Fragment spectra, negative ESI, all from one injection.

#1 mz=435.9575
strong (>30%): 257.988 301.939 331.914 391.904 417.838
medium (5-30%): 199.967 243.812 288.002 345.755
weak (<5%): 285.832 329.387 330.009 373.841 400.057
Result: Reads as inorganic or metal-containing ion. Observed at 15.2 min. Energy setting: 35.

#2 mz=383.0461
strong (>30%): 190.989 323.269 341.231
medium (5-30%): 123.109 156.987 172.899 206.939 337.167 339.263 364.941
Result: Tentative composition C12H15O14-. This ion alone may not settle the call. Some main peaks are unassigned, so the spectrum may be mixed. Observed at 15.3 min. Energy setting: 35.

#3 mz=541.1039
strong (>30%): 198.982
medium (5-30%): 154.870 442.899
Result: Reads as inorganic or metal-containing ion. Observed at 15.3 min. Energy setting: 35.

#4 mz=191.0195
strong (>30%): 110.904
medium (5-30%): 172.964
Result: Tentative composition C6H7O7-. This scan alone may not settle the call. Some main peaks are unassigned, so the spectrum may be mixed. The spectrum may be mixed. Observed at 15.5 min. Energy setting: 35.

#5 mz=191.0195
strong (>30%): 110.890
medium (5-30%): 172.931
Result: Tentative composition C6H7O7-. This scan alone may not settle the call. Some main peaks are unassigned, so the spectrum may be mixed. Observed at 15.6 min. Energy setting: 35.

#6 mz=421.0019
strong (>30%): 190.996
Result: Reads as inorganic or metal-containing ion. This scan alone may not settle the call. Observed at 15.6 min. Energy setting: 35.

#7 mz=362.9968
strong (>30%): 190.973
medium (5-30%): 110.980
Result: Reads as inorganic or metal-containing ion. Observed at 15.6 min. Energy setting: 35.

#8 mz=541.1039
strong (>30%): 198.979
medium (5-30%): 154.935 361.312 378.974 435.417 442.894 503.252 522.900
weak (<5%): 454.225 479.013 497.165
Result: Tentative composition C27H20F3N2O5S-. Observed at 15.7 min. Energy setting: 35.
Chance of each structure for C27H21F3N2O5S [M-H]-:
- elismetrep, O=C(O)c1ccc(S(=O)(=O)N(Cc2ccc(OC(F)(F)F)cc2)c2ncc3ccccc3c2C2CC2)cc1 (0.39)
- not listed (0.61)

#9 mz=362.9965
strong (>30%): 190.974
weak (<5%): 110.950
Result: Reads as inorganic or metal-containing ion. This scan alone may not settle the call. Observed at 15.7 min. Energy setting: 35.

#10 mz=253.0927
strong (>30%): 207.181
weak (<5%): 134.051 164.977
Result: Tentative composition C9H17O8-. Some main peaks are unassigned, so the spectrum may be mixed. Observed at 15.8 min. Energy setting: 35.

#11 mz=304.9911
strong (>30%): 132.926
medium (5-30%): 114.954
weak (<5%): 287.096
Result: Reads as inorganic or metal-containing ion. Observed at 15.8 min. Energy setting: 35.

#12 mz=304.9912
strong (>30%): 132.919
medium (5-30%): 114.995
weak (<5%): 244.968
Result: Reads as inorganic or metal-containing ion. Observed at 15.8 min. Energy setting: 35.

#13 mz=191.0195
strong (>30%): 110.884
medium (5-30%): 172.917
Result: Ion formula C6H7O7-; adduct and structure open. This scan alone may not settle the call. Some main peaks are unassigned, so the spectrum may be mixed. Observed at 16.0 min. Energy setting: 35.

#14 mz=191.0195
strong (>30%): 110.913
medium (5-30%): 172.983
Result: Reads as inorganic or metal-containing ion. This scan alone may not settle the call. Observed at 16.0 min. Energy setting: 35.

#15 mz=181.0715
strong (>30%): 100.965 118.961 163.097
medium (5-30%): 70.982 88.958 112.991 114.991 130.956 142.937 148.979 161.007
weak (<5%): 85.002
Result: Tentative composition C6H13O6-. Some main peaks are unassigned, so the spectrum may be mixed. The spectrum may be mixed. Observed at 16.0 min. Energy setting: 35.

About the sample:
Listed for the study as a whole: Petroselinum crispum, blank sample
Mass spectrometer: LTQ-FT (Thermo Fisher Scientific)
Sample metadata: cultivar: Paramount; treatment: cultivation shelf grown, 34S labeled; organism: Petroselinum crispum
Dataset: LC-MS analysis of parsley
Accession: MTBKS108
